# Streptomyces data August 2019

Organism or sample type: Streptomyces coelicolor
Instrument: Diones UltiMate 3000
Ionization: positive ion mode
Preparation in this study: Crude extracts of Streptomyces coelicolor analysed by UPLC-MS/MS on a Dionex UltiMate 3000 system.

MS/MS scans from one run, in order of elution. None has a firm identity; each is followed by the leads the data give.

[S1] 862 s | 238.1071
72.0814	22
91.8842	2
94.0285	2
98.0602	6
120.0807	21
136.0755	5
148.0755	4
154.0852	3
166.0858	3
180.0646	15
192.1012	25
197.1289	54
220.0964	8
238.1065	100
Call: Losses from the precursor: H2O to 220.0964, CH2O2 to 192.1012. Fragment formulas: 192.1012 C11H14NO2+, 72.0814 C4H10N+. Likely formula C12H15NO4 ([M+H]+, ion C12H16NO4+).

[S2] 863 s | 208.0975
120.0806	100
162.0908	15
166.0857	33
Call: Losses from the precursor: C2H2O to 166.0857, CH2O2 to 162.0908. Assigned ions: 166.0857 C9H12NO2+, 162.0908 C10H12NO+, 120.0806 C8H10N+. Likely N-acetylphenylalanine, CC(=O)NC(Cc1ccccc1)C(=O)O or a close isomer (C11H13NO3, [M+H]+).
Possible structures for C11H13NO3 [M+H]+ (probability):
- N-acetylphenylalanine, CC(=O)NC(Cc1ccccc1)C(=O)O (0.46)
- not listed (0.54)

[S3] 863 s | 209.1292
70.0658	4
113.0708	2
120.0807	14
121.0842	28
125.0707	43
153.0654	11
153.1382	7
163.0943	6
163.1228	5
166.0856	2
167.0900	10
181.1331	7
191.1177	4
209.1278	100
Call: Losses from the precursor: CO to 181.1331, CH2O2 to 163.1228, C4H8 to 153.0654. Best ion formula, uncertain: C11H17N2O2+.

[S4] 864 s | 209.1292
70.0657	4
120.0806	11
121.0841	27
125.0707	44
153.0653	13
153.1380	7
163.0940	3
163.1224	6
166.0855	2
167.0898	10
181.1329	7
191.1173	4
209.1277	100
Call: Losses from the precursor: CO to 181.1329, CH2O2 to 163.1224, C4H8 to 153.0653. Best ion formula, uncertain: C11H17N2O2+.

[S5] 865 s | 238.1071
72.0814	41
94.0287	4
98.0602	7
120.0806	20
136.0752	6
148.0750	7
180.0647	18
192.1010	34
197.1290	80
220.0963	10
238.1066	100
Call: Losses from the precursor: H2O to 220.0963, CH2O2 to 192.1010. Assigned ions: 220.0963 C12H14NO3+, 192.1010 C11H14NO2+, 180.0647 C9H10NO3+, 148.0750 C9H10NO+, 120.0806 C8H10N+, 72.0814 C4H10N+. Likely formula C12H15NO4 ([M+H]+, ion C12H16NO4+).

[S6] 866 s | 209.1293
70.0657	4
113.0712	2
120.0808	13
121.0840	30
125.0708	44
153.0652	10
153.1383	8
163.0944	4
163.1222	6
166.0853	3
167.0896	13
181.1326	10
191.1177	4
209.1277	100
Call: Losses from the precursor: H2O to 191.1177, C4H8 to 153.0652. Peaks explained: 125.0708 C6H9N2O+, 120.0808 C8H10N+. Best ion formula, uncertain: C11H17N2O2+.

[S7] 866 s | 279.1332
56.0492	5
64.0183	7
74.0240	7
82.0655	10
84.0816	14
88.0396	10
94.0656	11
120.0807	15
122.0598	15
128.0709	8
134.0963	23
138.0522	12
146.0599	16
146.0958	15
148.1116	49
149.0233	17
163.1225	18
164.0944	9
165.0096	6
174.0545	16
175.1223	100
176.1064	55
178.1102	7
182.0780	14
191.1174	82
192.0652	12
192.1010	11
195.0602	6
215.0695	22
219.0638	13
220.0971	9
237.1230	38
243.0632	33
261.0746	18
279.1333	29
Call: Losses from the precursor: C2H2O to 237.1230. Best ion formula, uncertain: C14H19N2O4+. This ion alone may not settle the call.

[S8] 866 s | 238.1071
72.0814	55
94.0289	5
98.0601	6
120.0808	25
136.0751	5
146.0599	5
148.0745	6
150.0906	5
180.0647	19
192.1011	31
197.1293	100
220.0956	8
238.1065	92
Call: Losses from the precursor: CH2O2 to 192.1011. Likely formula C12H15NO4 ([M+H]+, ion C12H16NO4+).
